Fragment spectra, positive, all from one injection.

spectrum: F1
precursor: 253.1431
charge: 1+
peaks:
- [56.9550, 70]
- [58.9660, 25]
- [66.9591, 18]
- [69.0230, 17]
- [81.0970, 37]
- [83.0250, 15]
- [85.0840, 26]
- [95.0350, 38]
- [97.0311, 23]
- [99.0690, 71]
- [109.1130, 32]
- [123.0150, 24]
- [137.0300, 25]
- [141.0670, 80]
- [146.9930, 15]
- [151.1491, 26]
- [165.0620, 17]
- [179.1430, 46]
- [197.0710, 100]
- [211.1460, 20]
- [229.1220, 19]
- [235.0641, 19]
Neutral losses: C2H2O3 to 179.1430. Formula: undetermined. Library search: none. Observed at 2236 s.

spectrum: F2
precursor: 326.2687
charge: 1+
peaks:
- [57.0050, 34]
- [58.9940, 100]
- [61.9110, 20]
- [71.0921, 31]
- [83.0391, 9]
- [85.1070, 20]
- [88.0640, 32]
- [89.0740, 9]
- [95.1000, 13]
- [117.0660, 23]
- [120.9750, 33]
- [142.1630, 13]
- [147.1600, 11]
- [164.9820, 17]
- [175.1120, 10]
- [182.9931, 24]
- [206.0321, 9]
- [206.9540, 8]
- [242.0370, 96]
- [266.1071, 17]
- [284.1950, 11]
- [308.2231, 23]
Tentative composition C19H36NO3+. Much of the strong signal is not assigned to this ion. Observed at 2235 s.

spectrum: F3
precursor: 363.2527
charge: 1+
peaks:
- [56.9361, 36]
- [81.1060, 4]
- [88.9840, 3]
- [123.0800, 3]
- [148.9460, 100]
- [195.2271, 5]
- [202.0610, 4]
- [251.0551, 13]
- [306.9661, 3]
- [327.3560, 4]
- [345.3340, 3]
The ion is C22H35O4+. A better scan would help confirm this. Much of the strong signal is not assigned to this ion. Observed at 2231 s.

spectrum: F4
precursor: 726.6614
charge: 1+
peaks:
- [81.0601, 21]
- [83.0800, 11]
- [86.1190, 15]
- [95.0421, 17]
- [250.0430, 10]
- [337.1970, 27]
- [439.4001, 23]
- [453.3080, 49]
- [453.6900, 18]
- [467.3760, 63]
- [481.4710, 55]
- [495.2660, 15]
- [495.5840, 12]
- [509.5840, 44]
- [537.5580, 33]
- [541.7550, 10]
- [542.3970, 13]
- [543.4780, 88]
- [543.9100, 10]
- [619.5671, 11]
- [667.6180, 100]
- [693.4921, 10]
Tentative composition C44H88NO6+. Observed at 2241 s.

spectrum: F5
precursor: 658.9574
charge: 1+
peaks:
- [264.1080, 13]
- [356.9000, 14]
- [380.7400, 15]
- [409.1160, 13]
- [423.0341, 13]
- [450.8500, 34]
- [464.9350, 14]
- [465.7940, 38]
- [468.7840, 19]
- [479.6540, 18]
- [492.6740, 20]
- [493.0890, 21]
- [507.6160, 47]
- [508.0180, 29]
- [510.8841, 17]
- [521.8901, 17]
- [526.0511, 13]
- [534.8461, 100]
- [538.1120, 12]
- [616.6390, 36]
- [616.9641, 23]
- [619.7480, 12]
Reads as inorganic or metal-containing ion. Confidence 0.65. Observed at 2237 s.

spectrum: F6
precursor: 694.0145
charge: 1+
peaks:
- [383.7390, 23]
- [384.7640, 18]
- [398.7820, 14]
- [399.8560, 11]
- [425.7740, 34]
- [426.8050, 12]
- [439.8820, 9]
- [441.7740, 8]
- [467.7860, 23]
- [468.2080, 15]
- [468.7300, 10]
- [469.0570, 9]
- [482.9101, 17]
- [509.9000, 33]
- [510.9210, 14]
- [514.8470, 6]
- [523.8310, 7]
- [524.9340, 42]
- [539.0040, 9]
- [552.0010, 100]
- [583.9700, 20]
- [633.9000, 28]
Reads as inorganic or metal-containing ion. Confidence 0.65. Observed at 2232 s.

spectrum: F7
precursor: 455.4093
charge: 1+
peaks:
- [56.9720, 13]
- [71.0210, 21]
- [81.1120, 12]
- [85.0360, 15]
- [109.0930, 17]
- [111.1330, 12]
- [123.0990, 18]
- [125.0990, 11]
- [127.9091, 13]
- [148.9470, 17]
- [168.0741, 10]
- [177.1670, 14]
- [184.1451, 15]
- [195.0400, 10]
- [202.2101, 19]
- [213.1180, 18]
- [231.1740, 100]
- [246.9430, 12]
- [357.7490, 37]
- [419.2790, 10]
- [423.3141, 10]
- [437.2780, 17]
Tentative composition C28H55O4+. Observed at 2235 s.

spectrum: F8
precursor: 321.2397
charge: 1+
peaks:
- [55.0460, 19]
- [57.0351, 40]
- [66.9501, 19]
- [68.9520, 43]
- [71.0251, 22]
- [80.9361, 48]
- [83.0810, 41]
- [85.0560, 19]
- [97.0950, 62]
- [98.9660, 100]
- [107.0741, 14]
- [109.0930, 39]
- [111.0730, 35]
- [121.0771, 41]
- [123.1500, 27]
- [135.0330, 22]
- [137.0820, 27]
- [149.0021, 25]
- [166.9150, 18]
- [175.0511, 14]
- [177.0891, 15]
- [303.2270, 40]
Formula: undetermined. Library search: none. Observed at 2236 s.

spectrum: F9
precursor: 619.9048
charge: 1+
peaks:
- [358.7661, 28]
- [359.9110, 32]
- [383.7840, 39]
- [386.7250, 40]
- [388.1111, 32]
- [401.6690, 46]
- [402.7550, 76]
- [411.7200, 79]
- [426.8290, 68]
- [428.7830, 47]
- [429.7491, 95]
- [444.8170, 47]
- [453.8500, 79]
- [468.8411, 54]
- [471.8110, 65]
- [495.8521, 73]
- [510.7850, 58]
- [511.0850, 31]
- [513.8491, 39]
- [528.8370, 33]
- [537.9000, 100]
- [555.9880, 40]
Reads as inorganic or metal-containing ion. Confidence 0.65. Observed at 2234 s.

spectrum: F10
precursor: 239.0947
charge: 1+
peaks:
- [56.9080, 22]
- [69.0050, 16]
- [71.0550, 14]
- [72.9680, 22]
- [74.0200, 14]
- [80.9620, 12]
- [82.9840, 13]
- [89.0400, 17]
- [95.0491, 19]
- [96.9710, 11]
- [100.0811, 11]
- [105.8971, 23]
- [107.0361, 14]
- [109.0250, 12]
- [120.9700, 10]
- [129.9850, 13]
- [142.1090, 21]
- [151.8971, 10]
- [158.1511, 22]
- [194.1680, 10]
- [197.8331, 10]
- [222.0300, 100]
Formula: undetermined. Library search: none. Observed at 2238 s.

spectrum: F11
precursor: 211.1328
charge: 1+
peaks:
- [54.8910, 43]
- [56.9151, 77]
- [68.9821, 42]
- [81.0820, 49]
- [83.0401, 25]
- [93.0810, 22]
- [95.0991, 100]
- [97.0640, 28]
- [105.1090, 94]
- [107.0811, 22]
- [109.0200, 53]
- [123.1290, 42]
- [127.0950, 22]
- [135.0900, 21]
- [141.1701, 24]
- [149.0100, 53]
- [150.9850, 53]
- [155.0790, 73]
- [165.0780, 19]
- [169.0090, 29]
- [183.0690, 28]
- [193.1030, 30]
Tentative composition C12H19O3+. Observed at 2230 s.

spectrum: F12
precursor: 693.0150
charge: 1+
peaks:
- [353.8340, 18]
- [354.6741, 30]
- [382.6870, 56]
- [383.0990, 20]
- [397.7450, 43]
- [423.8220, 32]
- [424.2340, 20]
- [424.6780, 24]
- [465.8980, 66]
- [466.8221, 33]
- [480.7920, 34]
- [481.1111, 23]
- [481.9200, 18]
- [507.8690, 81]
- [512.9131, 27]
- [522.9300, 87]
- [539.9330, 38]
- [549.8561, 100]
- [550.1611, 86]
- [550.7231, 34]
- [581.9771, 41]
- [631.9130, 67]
Reads as inorganic or metal-containing ion. Confidence 0.65. Observed at 2240 s.

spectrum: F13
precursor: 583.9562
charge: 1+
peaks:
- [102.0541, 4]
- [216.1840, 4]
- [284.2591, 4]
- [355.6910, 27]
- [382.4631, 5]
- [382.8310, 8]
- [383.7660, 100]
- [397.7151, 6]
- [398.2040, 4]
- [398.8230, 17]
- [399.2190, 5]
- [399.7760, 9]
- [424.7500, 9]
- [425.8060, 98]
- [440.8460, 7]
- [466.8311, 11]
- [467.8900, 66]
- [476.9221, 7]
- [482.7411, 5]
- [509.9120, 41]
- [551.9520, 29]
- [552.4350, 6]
Reads as inorganic or metal-containing ion. Confidence 0.65. Observed at 2238 s.

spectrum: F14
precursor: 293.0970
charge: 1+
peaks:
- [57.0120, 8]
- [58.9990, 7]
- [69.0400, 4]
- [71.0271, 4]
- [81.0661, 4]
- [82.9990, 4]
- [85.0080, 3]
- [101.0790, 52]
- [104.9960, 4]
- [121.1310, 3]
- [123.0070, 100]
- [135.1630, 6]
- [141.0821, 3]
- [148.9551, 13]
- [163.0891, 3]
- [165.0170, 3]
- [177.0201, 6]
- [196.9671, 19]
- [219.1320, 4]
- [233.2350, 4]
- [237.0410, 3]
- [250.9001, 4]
The ion is C19H14FO2+. A better scan would help confirm this. Much of the strong signal is not assigned to this ion. Observed at 2237 s.

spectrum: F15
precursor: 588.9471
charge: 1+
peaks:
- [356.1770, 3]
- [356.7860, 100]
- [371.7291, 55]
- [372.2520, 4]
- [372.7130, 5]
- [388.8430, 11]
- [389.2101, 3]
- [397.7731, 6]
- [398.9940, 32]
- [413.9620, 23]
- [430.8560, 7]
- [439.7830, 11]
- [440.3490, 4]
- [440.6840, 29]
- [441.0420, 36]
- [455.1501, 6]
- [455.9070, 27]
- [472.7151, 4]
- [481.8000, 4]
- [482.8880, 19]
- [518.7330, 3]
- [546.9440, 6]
Reads as inorganic or metal-containing ion. Confidence 0.65. Observed at 2235 s.

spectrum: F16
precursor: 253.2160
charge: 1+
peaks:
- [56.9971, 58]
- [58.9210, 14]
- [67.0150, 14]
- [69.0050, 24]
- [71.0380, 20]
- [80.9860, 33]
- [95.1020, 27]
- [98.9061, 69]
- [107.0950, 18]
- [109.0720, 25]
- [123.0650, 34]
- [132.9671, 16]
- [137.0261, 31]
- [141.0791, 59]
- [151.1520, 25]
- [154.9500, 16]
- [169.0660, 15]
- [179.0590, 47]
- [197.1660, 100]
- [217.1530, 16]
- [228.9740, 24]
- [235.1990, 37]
Formula: undetermined. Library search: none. Observed at 2235 s.

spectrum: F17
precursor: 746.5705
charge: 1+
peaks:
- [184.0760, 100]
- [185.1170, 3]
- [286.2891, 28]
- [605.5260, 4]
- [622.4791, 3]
C41H81NO8P+; most likely C41H80NO8P as [M+H]+. No structure assigned. Likely class: Glycerophospholipids. Confidence 0.94. Observed at 2240 s.

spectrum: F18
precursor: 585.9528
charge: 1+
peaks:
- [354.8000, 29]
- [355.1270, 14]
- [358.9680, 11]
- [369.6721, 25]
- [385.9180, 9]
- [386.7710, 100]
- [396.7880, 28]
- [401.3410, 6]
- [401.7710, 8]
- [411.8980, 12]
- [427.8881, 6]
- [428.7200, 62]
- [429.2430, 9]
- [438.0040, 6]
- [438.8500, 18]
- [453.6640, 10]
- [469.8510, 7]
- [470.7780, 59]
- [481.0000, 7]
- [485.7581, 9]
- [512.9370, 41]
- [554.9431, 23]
Reads as inorganic or metal-containing ion. Confidence 0.65. Observed at 2242 s.

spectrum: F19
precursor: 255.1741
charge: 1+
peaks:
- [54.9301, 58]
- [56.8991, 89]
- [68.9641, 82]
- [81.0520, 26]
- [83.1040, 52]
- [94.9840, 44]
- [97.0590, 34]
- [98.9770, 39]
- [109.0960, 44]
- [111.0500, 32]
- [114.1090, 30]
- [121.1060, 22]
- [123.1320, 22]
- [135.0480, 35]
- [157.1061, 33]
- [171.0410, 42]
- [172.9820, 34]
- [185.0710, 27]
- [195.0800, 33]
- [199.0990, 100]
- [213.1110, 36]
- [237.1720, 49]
Neutral losses: C5H8O4 to 123.1320. Formula: undetermined. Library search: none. Observed at 2237 s.

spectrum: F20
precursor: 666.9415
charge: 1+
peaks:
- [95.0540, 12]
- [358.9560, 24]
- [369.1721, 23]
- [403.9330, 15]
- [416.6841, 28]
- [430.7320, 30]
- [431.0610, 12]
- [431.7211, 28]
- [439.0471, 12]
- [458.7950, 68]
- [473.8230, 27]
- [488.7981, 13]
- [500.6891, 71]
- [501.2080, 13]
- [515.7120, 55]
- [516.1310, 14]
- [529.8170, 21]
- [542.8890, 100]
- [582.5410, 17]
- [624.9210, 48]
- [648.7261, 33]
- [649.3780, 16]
Reads as inorganic or metal-containing ion. Confidence 0.65. Observed at 2239 s.

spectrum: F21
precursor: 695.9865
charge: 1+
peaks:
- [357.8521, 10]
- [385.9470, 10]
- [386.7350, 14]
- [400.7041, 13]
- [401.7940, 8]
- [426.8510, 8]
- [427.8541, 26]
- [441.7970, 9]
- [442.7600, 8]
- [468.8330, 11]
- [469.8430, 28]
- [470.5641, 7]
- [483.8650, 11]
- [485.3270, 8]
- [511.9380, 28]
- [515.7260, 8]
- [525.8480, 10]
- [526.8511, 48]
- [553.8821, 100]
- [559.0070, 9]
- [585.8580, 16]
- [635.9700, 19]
Reads as inorganic or metal-containing ion. Confidence 0.65. Observed at 2232 s.

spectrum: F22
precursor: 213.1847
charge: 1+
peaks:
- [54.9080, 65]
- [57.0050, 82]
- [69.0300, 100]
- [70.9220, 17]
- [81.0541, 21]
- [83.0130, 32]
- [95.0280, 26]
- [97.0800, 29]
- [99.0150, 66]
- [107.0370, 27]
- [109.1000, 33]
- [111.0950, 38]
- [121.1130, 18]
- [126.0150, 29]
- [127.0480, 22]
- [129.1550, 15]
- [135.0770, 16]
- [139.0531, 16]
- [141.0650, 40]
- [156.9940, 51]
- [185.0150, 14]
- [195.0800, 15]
Formula: undetermined. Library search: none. Observed at 2233 s.

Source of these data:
Sample origin: Homo sapiens
Mass spectrometer: Orbitrap Eclipse
Method: MS/MS in quadrupole linear ion trap
Material: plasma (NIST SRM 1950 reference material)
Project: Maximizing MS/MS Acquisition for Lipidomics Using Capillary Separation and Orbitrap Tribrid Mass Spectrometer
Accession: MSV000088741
